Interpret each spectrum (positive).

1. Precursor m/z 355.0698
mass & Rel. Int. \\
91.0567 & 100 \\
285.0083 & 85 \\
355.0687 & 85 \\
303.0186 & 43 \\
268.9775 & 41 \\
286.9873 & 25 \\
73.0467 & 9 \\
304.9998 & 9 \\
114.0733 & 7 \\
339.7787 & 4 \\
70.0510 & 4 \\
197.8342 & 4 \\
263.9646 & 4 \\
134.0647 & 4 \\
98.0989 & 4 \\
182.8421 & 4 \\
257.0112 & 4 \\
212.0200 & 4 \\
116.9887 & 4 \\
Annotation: Likely siloxane background ion. A better scan would help confirm this. Confidence 0.93. tR 0.2 min.

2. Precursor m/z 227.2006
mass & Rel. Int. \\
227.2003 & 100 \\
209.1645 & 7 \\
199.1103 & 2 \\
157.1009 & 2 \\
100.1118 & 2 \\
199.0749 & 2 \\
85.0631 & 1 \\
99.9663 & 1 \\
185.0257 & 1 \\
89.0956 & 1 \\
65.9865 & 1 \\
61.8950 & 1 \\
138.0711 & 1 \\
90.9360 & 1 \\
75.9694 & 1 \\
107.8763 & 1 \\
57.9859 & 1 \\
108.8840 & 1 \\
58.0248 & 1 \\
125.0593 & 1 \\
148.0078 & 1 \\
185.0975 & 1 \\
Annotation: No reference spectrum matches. No confident formula. By mass alone: 89.0956 C5H13O+. tR 0.2 min.

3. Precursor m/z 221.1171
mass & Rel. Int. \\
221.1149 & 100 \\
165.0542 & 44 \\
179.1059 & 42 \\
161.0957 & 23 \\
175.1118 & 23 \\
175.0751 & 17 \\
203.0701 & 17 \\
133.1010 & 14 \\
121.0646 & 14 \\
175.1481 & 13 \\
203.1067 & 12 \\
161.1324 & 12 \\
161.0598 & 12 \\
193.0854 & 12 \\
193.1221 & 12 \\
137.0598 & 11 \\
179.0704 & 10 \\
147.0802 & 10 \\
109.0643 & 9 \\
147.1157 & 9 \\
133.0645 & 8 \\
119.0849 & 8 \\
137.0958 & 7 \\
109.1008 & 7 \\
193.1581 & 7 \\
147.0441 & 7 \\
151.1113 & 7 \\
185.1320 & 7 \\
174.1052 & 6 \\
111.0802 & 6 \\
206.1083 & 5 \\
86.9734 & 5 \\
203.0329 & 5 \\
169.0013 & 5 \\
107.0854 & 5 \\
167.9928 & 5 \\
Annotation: C13H17O3+; most likely C13H16O3 as [M+H]+. No structure assigned. Confidence 0.83. tR 0.3 min.
Peaks:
m/z 107.0854 C8H11+
m/z 109.0643 C7H9O+
m/z 109.1008 C8H13+
m/z 111.0802 C7H11O+
m/z 119.0849 C9H11+
m/z 121.0646 C8H9O+
m/z 133.0645 C9H9O+ (loss of C4H8O2)
m/z 133.1010 C10H13+ (loss of C3H4O3)
m/z 137.0598 C8H9O2+ (loss of C5H8O)
m/z 137.0958 C9H13O+ (loss of C4H4O2)
m/z 147.0441 C9H7O2+ (loss of C4H10O)
m/z 147.0802 C10H11O+ (loss of C3H6O2)
m/z 147.1157 C11H15+ (loss of C2H2O3)
m/z 151.1113 C10H15O+ (loss of C3H2O2)
m/z 161.0598 C10H9O2+ (loss of C3H8O)
m/z 161.0957 C11H13O+ (loss of C2H4O2)
m/z 165.0542 C9H9O3+ (loss of C4H8)
m/z 175.0751 C11H11O2+ (loss of C2H6O)
m/z 175.1118 C12H15O+ (loss of CH2O2)
m/z 179.0704 C10H11O3+ (loss of C3H6)
m/z 179.1059 C11H15O2+ (loss of C2H2O)
m/z 193.0854 C11H13O3+ (loss of C2H4)
m/z 193.1221 C12H17O2+ (loss of CO)
m/z 203.1067 C13H15O2+ (loss of H2O)
m/z 221.1149 C13H17O3+ precursor

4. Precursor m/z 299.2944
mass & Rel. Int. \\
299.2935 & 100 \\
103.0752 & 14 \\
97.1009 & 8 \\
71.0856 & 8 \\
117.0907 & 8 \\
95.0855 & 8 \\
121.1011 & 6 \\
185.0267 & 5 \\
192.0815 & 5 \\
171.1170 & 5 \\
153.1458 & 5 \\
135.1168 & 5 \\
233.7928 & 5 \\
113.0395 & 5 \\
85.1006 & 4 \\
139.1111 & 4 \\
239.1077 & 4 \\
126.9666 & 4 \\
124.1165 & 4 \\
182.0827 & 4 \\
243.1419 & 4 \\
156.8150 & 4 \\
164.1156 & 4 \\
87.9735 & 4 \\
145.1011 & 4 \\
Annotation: C19H39O2+; most likely C19H38O2 as [M+H]+. No structure assigned. Confidence 0.86. tR 0.3 min.
Chance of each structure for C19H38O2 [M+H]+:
Methyl stearate, CCCCCCCCCCCCCCCCCC(=O)OC (0.36)
none of these (0.64)
Peaks:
m/z 71.0856 C5H11+
m/z 85.1006 C6H13+
m/z 95.0855 C7H11+
m/z 97.1009 C7H13+
m/z 103.0752 C5H11O2+
m/z 117.0907 C6H13O2+
m/z 121.1011 C9H13+
m/z 135.1168 C10H15+
m/z 139.1111 C9H15O+
m/z 299.2935 C19H39O2+ precursor

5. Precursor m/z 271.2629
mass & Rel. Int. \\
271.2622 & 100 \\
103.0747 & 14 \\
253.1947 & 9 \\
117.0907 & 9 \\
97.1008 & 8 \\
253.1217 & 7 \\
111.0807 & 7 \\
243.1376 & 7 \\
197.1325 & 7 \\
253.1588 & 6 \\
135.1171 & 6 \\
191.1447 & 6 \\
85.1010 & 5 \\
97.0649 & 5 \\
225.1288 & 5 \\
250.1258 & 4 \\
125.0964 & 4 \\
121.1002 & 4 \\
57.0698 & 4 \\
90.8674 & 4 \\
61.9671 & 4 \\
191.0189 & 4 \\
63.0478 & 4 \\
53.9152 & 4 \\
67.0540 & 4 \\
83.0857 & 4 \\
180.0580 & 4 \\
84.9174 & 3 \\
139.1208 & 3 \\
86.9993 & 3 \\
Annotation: Composition C17H35O2+; not identified further. tR 0.4 min.

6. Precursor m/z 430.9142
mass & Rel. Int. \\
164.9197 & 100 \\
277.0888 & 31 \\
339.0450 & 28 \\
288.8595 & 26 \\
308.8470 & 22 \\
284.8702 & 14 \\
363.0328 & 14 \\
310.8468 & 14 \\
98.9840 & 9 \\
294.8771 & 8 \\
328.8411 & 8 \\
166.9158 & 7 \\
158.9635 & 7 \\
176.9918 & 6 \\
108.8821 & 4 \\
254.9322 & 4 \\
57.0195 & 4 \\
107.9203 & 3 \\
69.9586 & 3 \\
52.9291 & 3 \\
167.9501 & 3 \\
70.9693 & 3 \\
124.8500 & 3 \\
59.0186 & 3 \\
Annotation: Likely inorganic or metal-containing ion. Confidence 0.65. tR 0.6 min.

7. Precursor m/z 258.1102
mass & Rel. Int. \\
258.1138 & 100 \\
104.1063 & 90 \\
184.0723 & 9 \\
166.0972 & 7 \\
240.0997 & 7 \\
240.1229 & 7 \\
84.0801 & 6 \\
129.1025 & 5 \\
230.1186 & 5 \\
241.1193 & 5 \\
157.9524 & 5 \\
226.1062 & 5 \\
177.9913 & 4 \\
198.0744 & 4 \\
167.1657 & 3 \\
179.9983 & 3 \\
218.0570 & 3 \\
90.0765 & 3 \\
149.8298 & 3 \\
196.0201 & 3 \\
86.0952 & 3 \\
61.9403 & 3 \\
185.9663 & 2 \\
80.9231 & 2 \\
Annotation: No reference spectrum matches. Formula candidates: C8H21NO6P+ (30% of fragment height). By mass alone: 166.0972 C8H12N3O+, 104.1063 C5H14NO+, 84.0801 C5H10N+. tR 0.6 min.

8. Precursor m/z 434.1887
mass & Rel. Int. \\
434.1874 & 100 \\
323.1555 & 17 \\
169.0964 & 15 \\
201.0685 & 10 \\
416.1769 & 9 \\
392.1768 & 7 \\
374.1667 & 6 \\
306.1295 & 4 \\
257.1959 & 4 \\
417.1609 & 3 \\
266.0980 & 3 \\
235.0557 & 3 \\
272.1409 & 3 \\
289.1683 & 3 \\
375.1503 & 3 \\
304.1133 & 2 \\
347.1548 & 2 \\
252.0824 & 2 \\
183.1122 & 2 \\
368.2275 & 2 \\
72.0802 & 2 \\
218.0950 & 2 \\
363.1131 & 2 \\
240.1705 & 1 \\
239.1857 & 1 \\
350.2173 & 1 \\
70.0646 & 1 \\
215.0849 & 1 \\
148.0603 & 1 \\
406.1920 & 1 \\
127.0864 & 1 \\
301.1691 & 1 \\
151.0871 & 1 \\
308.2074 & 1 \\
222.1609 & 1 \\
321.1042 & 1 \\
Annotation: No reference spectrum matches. Formula candidates: C17H32N5O4S2+ (100% of fragment height). Neutral losses: NH3 to 417.1609, H2O to 416.1769, C2H2O to 392.1768, C2H4O2 to 374.1667. By mass alone: 169.0964 C8H13N2O2+, 72.0802 C4H10N+, 70.0646 C4H8N+. tR 0.7 min.

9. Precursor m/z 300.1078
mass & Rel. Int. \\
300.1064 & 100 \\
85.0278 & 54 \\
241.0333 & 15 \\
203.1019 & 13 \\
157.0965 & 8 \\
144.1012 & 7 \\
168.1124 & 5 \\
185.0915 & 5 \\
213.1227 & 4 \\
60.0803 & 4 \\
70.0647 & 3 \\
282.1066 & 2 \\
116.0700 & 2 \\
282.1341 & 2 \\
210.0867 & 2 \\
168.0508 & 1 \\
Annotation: C13H18NO7+; most likely C13H17NO7 as [M+H]+. No structure assigned. Confidence 0.87. tR 0.9 min.
Chance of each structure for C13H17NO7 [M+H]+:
C[N+](C)(C)CC(CC(=O)[O-])OC(=O)c1ccc(C(=O)O)o1 (in silico) (0.12)
C[N+](C)(C)CC(CC(=O)[O-])OC(=O)c1cocc1C(=O)O (in silico) (0.06)
none of these (0.82)
Peaks:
m/z 60.0803 C3H10N+
m/z 70.0647 C4H8N+
m/z 85.0278 C4H5O2+
m/z 144.1012 C7H14NO2+
m/z 241.0333 C10H9O7+ (loss of C3H9N)
m/z 300.1064 C13H18NO7+ precursor

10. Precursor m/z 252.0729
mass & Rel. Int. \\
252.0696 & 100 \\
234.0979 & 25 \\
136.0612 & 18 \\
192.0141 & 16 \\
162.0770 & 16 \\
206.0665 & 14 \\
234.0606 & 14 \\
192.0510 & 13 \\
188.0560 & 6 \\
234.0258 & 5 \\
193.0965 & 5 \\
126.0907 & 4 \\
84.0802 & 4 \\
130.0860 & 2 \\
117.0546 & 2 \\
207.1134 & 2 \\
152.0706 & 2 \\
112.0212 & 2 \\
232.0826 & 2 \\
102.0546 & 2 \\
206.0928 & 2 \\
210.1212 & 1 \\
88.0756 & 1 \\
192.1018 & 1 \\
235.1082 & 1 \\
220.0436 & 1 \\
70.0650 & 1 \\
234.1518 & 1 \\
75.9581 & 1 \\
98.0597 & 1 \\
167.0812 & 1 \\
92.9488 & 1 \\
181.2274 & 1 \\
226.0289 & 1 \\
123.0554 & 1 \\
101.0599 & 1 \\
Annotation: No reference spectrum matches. No confident formula. Neutral losses: H2O to 234.0606, CH2O2 to 206.0665, C2H4O2 to 192.0510, CH2O2 + H2O to 188.0560. By mass alone: 162.0770 C7H8N5+, 136.0612 C5H6N5+, 130.0860 C6H12NO2+, 117.0546 C5H9O3+, 102.0546 C4H8NO2+, 88.0756 C4H10NO+, 84.0802 C5H10N+, 70.0650 C4H8N+. tR 0.9 min.

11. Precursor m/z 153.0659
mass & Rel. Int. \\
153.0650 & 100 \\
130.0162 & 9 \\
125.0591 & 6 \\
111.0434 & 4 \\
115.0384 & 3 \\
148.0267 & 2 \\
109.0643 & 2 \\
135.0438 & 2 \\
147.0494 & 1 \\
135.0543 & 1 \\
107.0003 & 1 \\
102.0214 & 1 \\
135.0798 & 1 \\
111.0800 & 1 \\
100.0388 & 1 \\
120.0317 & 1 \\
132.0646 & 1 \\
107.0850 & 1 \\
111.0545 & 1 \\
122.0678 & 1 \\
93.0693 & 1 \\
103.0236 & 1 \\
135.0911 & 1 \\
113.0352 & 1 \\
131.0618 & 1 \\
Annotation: Composition C7H9N2O2+; not identified further. A better scan would help confirm this. tR 1.0 min.

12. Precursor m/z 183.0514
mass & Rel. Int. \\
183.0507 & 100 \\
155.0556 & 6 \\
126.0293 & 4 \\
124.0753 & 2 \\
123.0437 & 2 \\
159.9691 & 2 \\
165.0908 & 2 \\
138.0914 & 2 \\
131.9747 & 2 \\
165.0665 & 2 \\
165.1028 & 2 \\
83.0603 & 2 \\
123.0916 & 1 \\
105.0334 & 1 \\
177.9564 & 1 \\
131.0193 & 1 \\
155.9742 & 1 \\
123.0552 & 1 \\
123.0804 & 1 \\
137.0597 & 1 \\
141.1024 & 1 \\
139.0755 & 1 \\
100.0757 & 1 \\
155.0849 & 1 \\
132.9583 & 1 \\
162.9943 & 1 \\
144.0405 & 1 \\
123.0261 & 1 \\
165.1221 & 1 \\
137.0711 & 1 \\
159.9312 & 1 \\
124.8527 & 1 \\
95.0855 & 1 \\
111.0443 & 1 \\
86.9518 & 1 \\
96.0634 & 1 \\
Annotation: C6H7N4O3+; most likely C6H6N4O3 as [M+H]+. No structure assigned. tR 1.0 min.

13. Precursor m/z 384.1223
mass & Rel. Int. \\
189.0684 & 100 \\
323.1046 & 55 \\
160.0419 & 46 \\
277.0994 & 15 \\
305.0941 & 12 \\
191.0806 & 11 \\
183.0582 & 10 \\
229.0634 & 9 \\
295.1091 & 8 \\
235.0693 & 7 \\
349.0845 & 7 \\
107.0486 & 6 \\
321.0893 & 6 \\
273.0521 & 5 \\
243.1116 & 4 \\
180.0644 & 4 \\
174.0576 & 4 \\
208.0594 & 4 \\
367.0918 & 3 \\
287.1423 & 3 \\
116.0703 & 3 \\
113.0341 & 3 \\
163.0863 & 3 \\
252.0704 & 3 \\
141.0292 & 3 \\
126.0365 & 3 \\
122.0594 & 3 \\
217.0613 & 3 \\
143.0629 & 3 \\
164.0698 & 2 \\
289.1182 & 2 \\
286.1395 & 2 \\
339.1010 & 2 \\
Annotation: [M+H]+ of C16H21N3O6S; a weak lead is amoxicilloic acid, CC1(C)SC(C(NC(=O)C(N)c2ccc(O)cc2)C(=O)O)NC1C(=O)O or something close to it. Confidence 0.52. tR 1.0 min.
Chance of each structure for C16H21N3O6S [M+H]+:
amoxicilloic acid, CC1(C)SC(C(NC(=O)C(N)c2ccc(O)cc2)C(=O)O)NC1C(=O)O (0.52)
CC(C)(S)C(N=CC(NC(=O)C(N)c1ccc(O)cc1)C(=O)O)C(=O)O (0.05)
none of these (0.43)
Peaks:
m/z 107.0486 C7H7O+
m/z 160.0419 C6H10NO2S+
m/z 174.0576 C7H12NO2S+
m/z 180.0644 C9H10NO3+
m/z 183.0582 C8H11N2OS+
m/z 191.0806 C10H11N2O2+
m/z 229.0634 C9H13N2O3S+
m/z 235.0693 C11H11N2O4+
m/z 243.1116 C14H15N2O2+
m/z 273.0521 C10H13N2O5S+
m/z 277.0994 C14H17N2O2S+
m/z 295.1091 C14H19N2O3S+ (loss of C2H3NO3)
m/z 305.0941 C15H17N2O3S+ (loss of CH5NO3)
m/z 321.0893 C15H17N2O4S+ (loss of CH5NO2)
m/z 323.1046 C15H19N2O4S+ (loss of CH3NO2)
m/z 349.0845 C16H17N2O5S+ (loss of H2O + NH3)

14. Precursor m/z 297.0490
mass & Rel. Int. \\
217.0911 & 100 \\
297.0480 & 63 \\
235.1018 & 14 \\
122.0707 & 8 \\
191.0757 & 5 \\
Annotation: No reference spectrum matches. No confident formula. Neutral losses: SO3 to 217.0911. By mass alone: 122.0707 C6H8N3+. tR 1.1 min.

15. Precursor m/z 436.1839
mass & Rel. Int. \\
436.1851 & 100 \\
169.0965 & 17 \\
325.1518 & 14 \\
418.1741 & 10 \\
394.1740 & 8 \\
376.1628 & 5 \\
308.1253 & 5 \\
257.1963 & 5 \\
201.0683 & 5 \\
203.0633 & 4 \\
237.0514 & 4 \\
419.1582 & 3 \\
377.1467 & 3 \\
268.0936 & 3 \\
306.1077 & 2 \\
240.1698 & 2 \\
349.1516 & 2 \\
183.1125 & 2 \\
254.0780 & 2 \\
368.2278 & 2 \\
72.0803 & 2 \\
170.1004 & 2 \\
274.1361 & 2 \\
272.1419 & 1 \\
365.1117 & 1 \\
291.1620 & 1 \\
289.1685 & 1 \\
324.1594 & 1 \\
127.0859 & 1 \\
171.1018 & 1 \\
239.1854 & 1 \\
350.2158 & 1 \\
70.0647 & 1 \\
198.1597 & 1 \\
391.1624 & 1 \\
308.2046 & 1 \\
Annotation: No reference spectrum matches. No confident formula. By mass alone: 169.0965 C8H13N2O2+, 127.0859 C6H11N2O+, 72.0803 C4H10N+, 70.0647 C4H8N+. tR 1.1 min.

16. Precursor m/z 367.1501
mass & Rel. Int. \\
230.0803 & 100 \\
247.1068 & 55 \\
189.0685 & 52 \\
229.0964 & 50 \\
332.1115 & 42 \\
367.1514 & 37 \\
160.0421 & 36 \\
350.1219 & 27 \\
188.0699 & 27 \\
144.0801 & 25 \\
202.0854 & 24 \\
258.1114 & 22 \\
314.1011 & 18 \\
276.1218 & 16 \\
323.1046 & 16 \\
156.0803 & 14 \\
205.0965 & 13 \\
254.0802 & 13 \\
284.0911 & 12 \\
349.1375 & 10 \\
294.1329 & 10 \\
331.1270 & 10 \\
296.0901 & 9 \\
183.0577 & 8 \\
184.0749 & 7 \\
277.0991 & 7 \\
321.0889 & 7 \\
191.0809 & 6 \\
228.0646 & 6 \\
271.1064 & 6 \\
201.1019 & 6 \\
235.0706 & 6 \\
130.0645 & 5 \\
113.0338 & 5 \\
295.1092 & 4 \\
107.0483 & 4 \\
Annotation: Likely 1-beta-D-Glucopyranosyl-L-tryptophan, NC(Cc1cn(C2OC(CO)C(O)C(O)C2O)c2ccccc12)C(=O)O or a close isomer (C17H22N2O7, [M+H]+). Confidence 0.71. tR 1.2 min.
Chance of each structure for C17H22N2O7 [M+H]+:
Tryptophan 2-C-mannoside, NC(Cc1c(C2OC(CO)C(O)C(O)C2O)[nH]c2ccccc12)C(=O)O (0.30)
O=C(O)C1Cc2c([nH]c3ccccc23)C(C(O)C(O)C(O)C(O)CO)N1 (0.12)
1-beta-D-Glucopyranosyl-L-tryptophan, NC(Cc1cn(C2OC(CO)C(O)C(O)C2O)c2ccccc12)C(=O)O (0.10)
none of these (0.48)
Peaks:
m/z 107.0483 C7H7O+
m/z 113.0338 C4H5N2O2+
m/z 130.0645 C9H8N+
m/z 144.0801 C10H10N+
m/z 156.0803 C11H10N+
m/z 184.0749 C12H10NO+
m/z 188.0699 C11H10NO2+
m/z 189.0685 C15H9+
m/z 191.0809 C10H11N2O2+
m/z 201.1019 C12H13N2O+
m/z 202.0854 C12H12NO2+
m/z 205.0965 C11H13N2O2+
m/z 229.0964 C13H13N2O2+
m/z 230.0803 C13H12NO3+
m/z 235.0706 C11H11N2O4+
m/z 247.1068 C13H15N2O3+
m/z 254.0802 C15H12NO3+
m/z 258.1114 C15H16NO3+
m/z 271.1064 C15H15N2O3+ (loss of C2H8O4)
m/z 276.1218 C15H18NO4+ (loss of C2H5NO3)
m/z 284.0911 C16H14NO4+ (loss of CH9NO3)
m/z 294.1329 C15H20NO5+ (loss of C2H3NO2)
m/z 296.0901 C17H14NO4+ (loss of H9NO3)
m/z 314.1011 C17H16NO5+ (loss of 2 H2O + NH3)
m/z 331.1270 C17H19N2O5+ (loss of 2 H2O)
m/z 332.1115 C17H18NO6+ (loss of H2O + NH3)
m/z 349.1375 C17H21N2O6+ (loss of H2O)
m/z 350.1219 C17H20NO7+ (loss of NH3)
m/z 367.1514 C17H23N2O7+ precursor

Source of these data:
Source given for the study: environmental samples
Instrument: LTQ Orbitrap Elite
Material: seawater or river water
Extract: PPL solid-phase extraction
Latitude and longitude as deposited: 32.55 N, 117.08 W
Method: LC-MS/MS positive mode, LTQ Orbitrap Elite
Site: Tijuana River
Setting: river water (Tijuana River)
Study: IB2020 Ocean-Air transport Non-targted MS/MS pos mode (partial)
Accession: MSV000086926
